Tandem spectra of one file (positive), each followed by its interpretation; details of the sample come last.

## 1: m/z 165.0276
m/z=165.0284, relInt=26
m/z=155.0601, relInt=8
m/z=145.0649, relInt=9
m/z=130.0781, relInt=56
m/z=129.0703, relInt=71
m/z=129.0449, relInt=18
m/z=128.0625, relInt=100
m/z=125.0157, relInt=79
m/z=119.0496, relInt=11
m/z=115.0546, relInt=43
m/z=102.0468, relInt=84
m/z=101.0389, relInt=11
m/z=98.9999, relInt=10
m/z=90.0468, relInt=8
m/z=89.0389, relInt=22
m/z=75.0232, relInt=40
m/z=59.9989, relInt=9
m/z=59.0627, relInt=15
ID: Ion C10H8Cl+, likely [M+H]+ of C10H7Cl; structure open. What was isolated is the M+2 isotope of that ion. Confidence 0.80. The spectrum may be mixed. RT 182 s. Collision energy 53.

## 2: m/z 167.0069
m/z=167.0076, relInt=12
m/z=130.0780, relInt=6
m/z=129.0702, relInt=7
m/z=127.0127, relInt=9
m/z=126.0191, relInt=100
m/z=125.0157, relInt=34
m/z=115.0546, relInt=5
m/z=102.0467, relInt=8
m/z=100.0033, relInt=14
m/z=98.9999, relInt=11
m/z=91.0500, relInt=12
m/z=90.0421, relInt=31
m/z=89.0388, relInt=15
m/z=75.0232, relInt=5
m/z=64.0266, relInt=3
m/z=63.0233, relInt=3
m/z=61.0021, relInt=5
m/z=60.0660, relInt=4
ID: No confident formula. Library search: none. The spectrum may be mixed. RT 182 s. Collision energy 53.

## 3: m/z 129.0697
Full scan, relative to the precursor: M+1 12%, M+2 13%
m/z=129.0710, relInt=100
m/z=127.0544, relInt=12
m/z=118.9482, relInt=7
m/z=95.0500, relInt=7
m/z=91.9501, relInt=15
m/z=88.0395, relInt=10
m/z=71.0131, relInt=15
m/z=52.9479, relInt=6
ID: Tentative composition C10H9+. A better scan would help confirm this. RT 182 s. Collision energy 53.

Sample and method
Organism or sample type: Rattus norvegicus
Mass spectrometer: Thermo Q Exactive Orbitrap
Study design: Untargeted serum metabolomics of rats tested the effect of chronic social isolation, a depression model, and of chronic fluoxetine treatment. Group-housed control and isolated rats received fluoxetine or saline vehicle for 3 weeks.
This injection: health: chronic social isolation (depression model); treatment: fluoxetine; time: 3 weeks treatment; material: serum; dose: 15 mg/kg/day
Title: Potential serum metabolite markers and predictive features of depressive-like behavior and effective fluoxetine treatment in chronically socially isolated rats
